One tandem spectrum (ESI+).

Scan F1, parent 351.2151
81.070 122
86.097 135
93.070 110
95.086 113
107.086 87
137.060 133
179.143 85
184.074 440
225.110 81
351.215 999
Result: By mass alone: 107.086 C8H11+, 95.086 C7H11+, 93.070 C7H9+, 86.097 C5H12N+, 81.070 C6H9+. Eluted at 11.0 min.

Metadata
Organism: Solanum lycopersicum
MS platform: Q Exactive
Study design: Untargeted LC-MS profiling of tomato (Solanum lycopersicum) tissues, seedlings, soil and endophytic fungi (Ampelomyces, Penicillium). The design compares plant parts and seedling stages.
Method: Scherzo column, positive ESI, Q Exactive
Material: Locular Tissue
Extract: methanol-water (1:1)
Study: Tomato Endophyte Positive Mode
